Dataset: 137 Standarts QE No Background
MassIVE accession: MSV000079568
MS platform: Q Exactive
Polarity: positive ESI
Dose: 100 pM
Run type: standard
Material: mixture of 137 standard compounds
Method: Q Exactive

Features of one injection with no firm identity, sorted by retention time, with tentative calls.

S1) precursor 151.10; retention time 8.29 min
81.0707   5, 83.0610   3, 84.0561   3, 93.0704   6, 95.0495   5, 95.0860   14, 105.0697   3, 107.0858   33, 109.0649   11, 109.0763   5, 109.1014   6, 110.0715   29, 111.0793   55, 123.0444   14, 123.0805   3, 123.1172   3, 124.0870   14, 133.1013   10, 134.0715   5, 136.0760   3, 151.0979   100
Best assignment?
Small ions: 136.0760 C8H10NO+, 134.0715 C7H8N3+, 110.0715 C5H8N3+, 109.1014 C8H13+, 109.0763 C6H9N2+, 109.0649 C7H9O+, 107.0858 C8H11+, 95.0860 C7H11+, 95.0495 C6H7O+, 93.0704 C7H9+, 83.0610 C4H7N2+, 81.0707 C6H9+. No confident formula. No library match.

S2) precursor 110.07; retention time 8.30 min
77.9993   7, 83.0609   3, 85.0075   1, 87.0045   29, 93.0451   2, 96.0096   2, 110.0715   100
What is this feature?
Small ions: 93.0451 C5H5N2+, 83.0609 C4H7N2+. No confident formula. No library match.

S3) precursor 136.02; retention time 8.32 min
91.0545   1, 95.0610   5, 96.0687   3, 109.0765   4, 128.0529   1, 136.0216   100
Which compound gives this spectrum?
No confident formula. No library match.

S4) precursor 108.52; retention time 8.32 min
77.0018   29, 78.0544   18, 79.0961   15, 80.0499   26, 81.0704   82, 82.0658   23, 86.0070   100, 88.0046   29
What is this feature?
No confident formula. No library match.

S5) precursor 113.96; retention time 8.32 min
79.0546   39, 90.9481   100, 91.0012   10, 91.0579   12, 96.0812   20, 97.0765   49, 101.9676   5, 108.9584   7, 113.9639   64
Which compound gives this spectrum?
No confident formula. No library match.

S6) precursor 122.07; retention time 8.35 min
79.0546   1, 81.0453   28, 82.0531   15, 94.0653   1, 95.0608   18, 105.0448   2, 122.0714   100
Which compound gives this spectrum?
Small ions: 105.0448 C6H5N2+, 95.0608 C5H7N2+, 81.0453 C4H5N2+. No confident formula. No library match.

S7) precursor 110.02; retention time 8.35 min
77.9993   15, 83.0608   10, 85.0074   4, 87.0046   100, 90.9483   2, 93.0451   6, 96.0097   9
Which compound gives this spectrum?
Probably not a sample metabolite as such: magnesium adduct ion, MgC2H4N3O+. (p = 0.92)

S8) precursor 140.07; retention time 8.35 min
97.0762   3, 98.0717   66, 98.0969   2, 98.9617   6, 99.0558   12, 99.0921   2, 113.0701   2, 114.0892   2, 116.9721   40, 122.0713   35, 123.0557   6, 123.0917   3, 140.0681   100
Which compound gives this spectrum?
Small ions: 99.0558 C4H7N2O+. No confident formula. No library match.

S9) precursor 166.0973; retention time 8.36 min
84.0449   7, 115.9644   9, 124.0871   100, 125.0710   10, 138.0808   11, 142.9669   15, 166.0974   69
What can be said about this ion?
Small ions: 124.0871 C6H10N3+, 84.0449 C4H6NO+. No confident formula. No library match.

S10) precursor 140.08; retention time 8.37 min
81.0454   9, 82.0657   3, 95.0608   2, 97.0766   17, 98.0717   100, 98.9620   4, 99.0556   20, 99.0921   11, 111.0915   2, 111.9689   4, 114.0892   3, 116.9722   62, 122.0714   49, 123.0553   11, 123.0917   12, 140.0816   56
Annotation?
Small ions: 122.0714 C6H8N3+. No confident formula. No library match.

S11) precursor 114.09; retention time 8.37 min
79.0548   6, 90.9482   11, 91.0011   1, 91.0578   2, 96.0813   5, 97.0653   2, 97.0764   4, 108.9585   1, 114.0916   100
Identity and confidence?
Small ions: 97.0653 C6H9O+, 96.0813 C6H10N+. No confident formula. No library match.

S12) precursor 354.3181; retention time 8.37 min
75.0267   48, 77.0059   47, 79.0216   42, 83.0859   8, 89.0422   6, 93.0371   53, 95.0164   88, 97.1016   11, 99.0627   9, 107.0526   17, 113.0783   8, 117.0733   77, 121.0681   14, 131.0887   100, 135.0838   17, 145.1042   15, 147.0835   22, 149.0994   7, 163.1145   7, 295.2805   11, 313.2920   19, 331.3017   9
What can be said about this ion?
Small ions: 97.1016 C7H13+, 83.0859 C6H11+. No confident formula. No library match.

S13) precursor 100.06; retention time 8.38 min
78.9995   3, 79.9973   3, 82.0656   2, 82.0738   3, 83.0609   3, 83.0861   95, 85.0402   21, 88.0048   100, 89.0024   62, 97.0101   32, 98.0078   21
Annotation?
No confident formula. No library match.

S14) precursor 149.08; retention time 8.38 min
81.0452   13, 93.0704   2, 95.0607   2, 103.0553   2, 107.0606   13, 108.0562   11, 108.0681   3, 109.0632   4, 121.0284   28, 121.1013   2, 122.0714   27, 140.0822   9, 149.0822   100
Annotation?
Small ions: 95.0607 C5H7N2+, 81.0452 C4H5N2+. No confident formula. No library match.

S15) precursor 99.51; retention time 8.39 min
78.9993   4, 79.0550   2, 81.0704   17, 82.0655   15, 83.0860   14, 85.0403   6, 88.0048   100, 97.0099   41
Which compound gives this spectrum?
No confident formula. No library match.
